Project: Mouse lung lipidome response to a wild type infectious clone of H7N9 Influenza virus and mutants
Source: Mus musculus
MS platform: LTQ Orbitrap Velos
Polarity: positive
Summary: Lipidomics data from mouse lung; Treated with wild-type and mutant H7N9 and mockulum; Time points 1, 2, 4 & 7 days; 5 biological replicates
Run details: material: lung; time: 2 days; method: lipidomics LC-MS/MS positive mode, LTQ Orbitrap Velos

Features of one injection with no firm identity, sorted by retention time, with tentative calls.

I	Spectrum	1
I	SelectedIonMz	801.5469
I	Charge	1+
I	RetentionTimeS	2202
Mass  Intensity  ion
203.0739  7
219.0872  100  C10H11N4O2+
560.2178  4
728.4163  9
783.7529  13
784.5206  30  C48H70N3O6+ (NH3 lost)
END
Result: Ion formula probably C48H73N4O6+. This ion alone may not settle the call.

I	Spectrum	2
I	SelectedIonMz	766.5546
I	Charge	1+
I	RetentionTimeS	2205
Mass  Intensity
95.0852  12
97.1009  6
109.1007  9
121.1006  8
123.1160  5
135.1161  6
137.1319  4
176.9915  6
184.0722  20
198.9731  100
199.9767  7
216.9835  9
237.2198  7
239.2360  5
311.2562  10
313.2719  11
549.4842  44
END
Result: Ion formula probably C40H81NO10P+.

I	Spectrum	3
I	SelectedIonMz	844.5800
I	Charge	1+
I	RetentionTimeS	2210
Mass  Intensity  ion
184.0681  6
339.3036  5  C25H39+
649.6074  34
659.6479  100  C48H83+
687.5024  10
743.5101  4  C48H72O4P+
785.6609  7
826.6605  11
END
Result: Ion formula probably C49H83NO8P+. This scan alone may not settle the call.

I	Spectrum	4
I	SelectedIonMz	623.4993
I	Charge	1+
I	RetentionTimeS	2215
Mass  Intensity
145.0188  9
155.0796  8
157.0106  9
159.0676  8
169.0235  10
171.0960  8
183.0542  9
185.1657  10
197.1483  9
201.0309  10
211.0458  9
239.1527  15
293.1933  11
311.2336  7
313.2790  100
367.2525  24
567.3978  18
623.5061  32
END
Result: Ion formula C41H67O4+; adduct and structure open. This scan alone may not settle the call. Some main peaks are unassigned, so the spectrum may be mixed.

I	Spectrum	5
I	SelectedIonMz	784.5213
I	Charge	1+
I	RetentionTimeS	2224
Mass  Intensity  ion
183.9767  36
208.0446  5
436.3739  4  C22H50N3O5+
437.3490  5  C29H45N2O+
565.3699  7
566.3307  6
577.5940  5
599.5280  100  C42H67N2+
612.5747  5
643.5554  14
697.5983  5
724.7576  5
725.4950  21  C47H67NO5+•
766.3840  22
767.2249  4
769.4938  5
END
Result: Likely formula C48H69N3O6 ([M+H]+, ion C48H70N3O6+). Likely class: Benzene and substituted derivatives. This ion alone may not settle the call.

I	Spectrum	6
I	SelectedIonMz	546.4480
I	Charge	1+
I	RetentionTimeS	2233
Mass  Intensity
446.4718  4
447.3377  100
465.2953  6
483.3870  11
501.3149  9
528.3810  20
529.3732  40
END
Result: Ion formula probably C34H60NO4+.

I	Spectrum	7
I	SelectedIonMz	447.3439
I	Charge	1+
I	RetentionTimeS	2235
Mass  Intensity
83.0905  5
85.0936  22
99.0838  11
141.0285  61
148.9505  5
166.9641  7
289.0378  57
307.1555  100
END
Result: Ion formula probably C28H47O4+. This scan alone may not settle the call. Some main peaks are unassigned, so the spectrum may be mixed.

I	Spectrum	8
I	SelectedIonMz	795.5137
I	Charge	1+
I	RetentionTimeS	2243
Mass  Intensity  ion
311.1887  6
313.1797  10  C20H25O3+
367.1981  11
600.5002  10
623.5300  100
641.5499  7  C42H73O4+
777.5232  7
END
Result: Likely formula C44H77O11P ([M+H-H2O]+, ion C44H76O10P+). Likely class: Glycerophospholipids. This scan alone may not settle the call.

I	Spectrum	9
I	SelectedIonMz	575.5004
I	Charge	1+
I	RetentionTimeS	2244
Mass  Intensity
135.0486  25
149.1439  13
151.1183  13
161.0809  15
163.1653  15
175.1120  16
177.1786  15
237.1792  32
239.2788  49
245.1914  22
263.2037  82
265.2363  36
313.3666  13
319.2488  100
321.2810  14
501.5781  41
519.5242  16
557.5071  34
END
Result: Ion formula C37H67O4+; adduct and structure open. This scan alone may not settle the call. Some main peaks are unassigned, so the spectrum may be mixed.

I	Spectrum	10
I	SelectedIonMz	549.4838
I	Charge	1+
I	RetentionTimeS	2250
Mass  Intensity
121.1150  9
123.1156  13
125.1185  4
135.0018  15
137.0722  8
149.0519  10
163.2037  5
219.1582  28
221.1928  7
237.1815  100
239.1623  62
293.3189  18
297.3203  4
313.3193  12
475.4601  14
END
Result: Ion formula C35H65O4+; adduct and structure open. This scan alone may not settle the call.

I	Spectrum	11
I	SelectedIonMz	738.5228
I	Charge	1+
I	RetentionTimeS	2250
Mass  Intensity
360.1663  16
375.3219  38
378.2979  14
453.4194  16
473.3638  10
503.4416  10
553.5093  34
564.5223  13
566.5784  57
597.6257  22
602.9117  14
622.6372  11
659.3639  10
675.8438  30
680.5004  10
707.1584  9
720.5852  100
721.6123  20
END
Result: Ion formula probably C38H77NO10P+. Some main peaks are unassigned, so the spectrum may be mixed.

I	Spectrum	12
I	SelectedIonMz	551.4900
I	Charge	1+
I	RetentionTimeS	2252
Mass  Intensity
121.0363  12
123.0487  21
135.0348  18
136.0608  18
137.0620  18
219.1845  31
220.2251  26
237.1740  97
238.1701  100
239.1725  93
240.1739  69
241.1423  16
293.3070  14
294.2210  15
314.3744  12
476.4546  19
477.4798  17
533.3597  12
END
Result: Ion formula probably C35H65O4+. The selected precursor is its M+2 isotope peak.

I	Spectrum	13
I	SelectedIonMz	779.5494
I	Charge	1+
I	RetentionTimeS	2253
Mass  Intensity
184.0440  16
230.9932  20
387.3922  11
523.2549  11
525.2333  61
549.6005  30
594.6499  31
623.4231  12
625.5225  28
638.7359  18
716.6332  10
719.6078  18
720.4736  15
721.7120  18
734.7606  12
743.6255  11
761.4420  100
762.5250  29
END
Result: Ion formula probably C40H80N2O10P+. This scan alone may not settle the call. Some main peaks are unassigned, so the spectrum may be mixed.

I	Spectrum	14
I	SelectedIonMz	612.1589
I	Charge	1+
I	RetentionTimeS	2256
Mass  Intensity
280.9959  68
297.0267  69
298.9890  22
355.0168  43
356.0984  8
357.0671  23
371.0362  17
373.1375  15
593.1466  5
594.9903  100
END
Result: Reads as siloxane background ion. This scan alone may not settle the call.

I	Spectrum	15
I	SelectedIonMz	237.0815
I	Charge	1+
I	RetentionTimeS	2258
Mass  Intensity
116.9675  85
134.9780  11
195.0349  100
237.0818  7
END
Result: Probably not a sample metabolite as such: calcium adduct ion, CaC8H21O3S+.

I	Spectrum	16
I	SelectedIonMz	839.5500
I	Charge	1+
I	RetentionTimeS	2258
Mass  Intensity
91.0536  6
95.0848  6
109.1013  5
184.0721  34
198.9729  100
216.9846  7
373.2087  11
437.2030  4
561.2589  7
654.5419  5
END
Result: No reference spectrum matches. No confident formula. Low-mass fragments fit 95.0848 C7H11+, 91.0536 C7H7+.

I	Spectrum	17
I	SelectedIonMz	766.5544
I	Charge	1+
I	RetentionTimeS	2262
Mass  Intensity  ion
184.0723  10  C5H15NO4P+
198.9731  28
237.2199  5  C16H29O+
239.2354  5  C16H31O+
311.2561  8  C19H35O3+
313.2721  8  C19H37O3+
549.4845  100  C35H65O4+
END
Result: Ion formula probably C40H81NO10P+.

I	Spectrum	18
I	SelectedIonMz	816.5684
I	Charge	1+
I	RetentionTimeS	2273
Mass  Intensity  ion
91.0539  6  C7H7+
95.0852  9  C7H11+
105.0695  4  C8H9+
109.1008  6  C8H13+
119.0850  8  C9H11+
123.1163  4  C9H15+
133.1005  6  C10H13+
184.0723  56  C5H15NO4P+
198.9732  100
203.1783  10  C15H23+
216.9835  7
239.2357  6  C16H31O+
313.2723  74  C19H37O3+
361.2724  5  C23H37O3+
367.2827  4  C22H39O4+
537.2554  5
559.2396  6
599.5003  66  C39H67O4+
END
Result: Probably PS 38:2, C44H82NO10P, as [M+H]+. This scan alone may not settle the call.

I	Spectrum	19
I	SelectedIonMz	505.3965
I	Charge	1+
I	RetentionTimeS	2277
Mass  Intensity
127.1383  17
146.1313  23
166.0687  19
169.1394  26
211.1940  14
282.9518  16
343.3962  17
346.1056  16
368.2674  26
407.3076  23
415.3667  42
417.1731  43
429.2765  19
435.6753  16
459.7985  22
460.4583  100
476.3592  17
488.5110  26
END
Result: Ion formula probably C30H53N2O4+. This scan alone may not settle the call. Some main peaks are unassigned, so the spectrum may be mixed.

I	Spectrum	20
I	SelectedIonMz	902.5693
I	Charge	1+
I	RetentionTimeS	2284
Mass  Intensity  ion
287.0078  100  C14H8O5P+
455.3303  60  C33H43O+
456.3279  60  C25H46NO6+
469.4243  60  C29H57O4+
470.3937  73
603.6263  8
623.6881  13
642.6650  15
759.4669  9
766.6174  15  C45H84NO8+
808.2546  10
815.7075  37
817.6774  43
842.6667  17
844.6426  21
866.5883  10
884.6505  37
885.5670  31  C47H84NO12P+•
END
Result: Ion formula probably C47H85NO13P+.

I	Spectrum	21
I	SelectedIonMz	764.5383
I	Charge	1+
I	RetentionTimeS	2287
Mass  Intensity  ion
183.9596  14
198.8882  51
509.2896  14
511.2648  6  C23H44O10P+
577.5935  7
578.7418  7
579.5536  100
592.5197  5
611.4895  9
623.5334  44  C35H76O6P+
691.4945  5
701.5236  7
719.6296  7
746.5710  29
747.6384  15
END
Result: Ion formula probably C40H79NO10P+. Likely class: Glycerophospholipids.

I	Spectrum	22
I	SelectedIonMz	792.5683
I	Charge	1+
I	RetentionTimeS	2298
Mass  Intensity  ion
95.0852  8  C7H11+
109.1008  5  C8H13+
123.1163  4  C9H15+
184.0723  4  C5H15NO4P+
198.9732  28
239.2359  5  C16H31O+
263.2355  5  C18H31O+
313.2724  8  C19H37O3+
337.2721  9  C21H37O3+
575.5007  100  C37H67O4+
END
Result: Ion formula probably C42H83NO10P+.

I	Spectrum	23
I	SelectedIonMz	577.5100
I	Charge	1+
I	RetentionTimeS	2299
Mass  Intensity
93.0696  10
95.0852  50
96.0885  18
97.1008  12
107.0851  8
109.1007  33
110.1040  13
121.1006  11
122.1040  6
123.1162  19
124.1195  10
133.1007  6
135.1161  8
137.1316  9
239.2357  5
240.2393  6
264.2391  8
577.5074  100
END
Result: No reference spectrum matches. No confident formula. Low-mass fragments fit 137.1316 C10H17+, 135.1161 C10H15+, 133.1007 C10H13+, 123.1162 C9H15+, 121.1006 C9H13+, 109.1007 C8H13+, 107.0851 C8H11+, 97.1008 C7H13+, 95.0852 C7H11+, 93.0696 C7H9+.

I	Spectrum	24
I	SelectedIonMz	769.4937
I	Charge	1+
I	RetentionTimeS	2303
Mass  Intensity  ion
194.9543  41
575.5798  37
597.5494  100
615.5269  5  C38H72NaO4+
END
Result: Likely formula C40H75O10P ([M+Na]+, ion C40H75NaO10P+). Likely class: Glycerophospholipids. This scan alone may not settle the call.

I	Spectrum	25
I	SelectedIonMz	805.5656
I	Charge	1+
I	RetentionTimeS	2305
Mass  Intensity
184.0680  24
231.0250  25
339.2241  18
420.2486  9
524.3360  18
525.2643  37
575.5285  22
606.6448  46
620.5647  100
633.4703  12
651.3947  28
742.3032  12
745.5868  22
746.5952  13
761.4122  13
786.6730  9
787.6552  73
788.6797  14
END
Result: A weak lead: PS 36:2, C42H78NO10P, [M+NH4]+.
